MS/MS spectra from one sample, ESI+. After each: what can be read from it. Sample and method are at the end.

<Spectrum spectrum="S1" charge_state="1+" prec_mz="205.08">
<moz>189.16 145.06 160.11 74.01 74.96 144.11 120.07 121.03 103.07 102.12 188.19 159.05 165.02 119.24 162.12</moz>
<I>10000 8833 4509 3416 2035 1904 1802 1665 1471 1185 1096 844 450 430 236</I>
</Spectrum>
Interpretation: Tentative composition C7H13N2O5+. The call may need more than this one scan. RT 10.4 min. Collision energy 35.

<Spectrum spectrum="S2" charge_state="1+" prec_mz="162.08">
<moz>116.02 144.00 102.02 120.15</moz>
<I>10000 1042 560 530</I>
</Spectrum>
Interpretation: Tentative composition C6H12NO4+. The call may need more than this one scan. RT 10.4 min. Collision energy 35.

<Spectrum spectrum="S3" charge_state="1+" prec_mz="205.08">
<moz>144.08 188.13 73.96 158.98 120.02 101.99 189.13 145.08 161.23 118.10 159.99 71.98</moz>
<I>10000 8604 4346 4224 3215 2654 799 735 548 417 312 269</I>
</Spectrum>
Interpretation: Tentative composition C7H13N2O5+. The call may need more than this one scan. RT 10.4 min. Collision energy 35.

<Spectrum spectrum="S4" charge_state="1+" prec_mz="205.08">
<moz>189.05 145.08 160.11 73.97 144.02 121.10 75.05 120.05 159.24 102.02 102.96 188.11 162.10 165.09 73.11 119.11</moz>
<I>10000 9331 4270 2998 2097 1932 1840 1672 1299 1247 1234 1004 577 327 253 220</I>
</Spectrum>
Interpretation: Tentative composition C7H13N2O5+. The call may need more than this one scan. RT 10.4 min. Collision energy 35.

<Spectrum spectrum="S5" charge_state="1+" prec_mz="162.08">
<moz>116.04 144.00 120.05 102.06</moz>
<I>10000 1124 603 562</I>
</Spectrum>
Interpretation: Tentative composition C6H12NO4+. The call may need more than this one scan. RT 10.5 min. Collision energy 35.

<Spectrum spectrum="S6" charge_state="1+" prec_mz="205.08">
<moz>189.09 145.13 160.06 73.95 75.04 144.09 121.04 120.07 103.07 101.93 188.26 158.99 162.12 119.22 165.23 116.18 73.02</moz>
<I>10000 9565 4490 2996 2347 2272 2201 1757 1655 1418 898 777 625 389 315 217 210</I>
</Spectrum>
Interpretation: Tentative composition C7H13N2O5+. The call may need more than this one scan. RT 10.5 min. Collision energy 35.

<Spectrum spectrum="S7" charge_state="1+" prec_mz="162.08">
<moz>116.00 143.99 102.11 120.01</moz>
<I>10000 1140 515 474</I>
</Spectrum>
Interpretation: Tentative composition C6H12NO4+. The call may need more than this one scan. RT 10.5 min. Collision energy 35.

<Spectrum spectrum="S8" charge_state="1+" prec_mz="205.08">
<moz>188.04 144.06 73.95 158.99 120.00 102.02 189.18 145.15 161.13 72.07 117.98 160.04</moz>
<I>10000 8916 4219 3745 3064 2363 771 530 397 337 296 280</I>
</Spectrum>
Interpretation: Tentative composition C7H13N2O5+. The call may need more than this one scan. RT 10.5 min. Collision energy 35.

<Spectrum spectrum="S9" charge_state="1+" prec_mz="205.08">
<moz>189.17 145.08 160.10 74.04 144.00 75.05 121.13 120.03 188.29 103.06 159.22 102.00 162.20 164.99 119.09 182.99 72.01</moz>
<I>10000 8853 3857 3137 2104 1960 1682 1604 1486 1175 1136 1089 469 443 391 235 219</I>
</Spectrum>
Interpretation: Tentative composition C7H13N2O5+. The call may need more than this one scan. RT 10.5 min. Collision energy 35.

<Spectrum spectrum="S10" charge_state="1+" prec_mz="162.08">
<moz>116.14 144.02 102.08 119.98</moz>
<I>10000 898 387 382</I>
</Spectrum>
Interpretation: Tentative composition C6H12NO4+. The call may need more than this one scan. RT 10.5 min. Collision energy 35.

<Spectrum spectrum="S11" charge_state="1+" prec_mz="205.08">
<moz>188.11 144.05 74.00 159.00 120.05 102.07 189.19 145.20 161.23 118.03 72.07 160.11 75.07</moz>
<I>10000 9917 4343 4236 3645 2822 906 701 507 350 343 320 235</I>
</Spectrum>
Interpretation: Tentative composition C7H13N2O5+. The call may need more than this one scan. RT 10.5 min. Collision energy 35.

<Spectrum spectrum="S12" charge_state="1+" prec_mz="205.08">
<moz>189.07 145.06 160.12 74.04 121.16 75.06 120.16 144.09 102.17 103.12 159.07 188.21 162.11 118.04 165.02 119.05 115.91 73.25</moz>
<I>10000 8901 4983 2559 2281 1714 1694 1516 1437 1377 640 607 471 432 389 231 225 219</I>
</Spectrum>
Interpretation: Tentative composition C7H13N2O5+. The call may need more than this one scan. RT 10.5 min. Collision energy 35.

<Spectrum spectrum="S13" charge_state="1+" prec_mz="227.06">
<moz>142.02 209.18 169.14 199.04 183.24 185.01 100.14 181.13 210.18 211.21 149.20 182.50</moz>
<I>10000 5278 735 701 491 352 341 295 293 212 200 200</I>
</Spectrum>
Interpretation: Tentative composition C13H11N2S+. The call may need more than this one scan. RT 10.5 min. Collision energy 35.

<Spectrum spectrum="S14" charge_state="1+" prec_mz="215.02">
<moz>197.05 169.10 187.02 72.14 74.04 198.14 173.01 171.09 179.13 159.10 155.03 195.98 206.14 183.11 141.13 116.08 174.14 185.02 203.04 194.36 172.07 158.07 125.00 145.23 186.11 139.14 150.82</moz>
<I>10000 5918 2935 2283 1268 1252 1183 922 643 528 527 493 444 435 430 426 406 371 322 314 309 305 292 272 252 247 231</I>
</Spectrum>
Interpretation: Tentative composition C6H8NaO7+. The call may need more than this one scan. RT 10.5 min. Collision energy 35.

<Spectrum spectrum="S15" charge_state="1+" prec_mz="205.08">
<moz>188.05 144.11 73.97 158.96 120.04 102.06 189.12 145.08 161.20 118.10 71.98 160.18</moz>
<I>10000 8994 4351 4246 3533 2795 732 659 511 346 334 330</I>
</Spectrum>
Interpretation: Tentative composition C7H13N2O5+. The call may need more than this one scan. RT 10.6 min. Collision energy 35.

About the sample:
Listed for the study as a whole: Medicago truncatula, blank sample
MS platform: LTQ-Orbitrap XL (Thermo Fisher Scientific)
Run details: organism: Medicago truncatula; cultivar: Jemalong A17; treatment: Unlabeled; tissue: shoot
Data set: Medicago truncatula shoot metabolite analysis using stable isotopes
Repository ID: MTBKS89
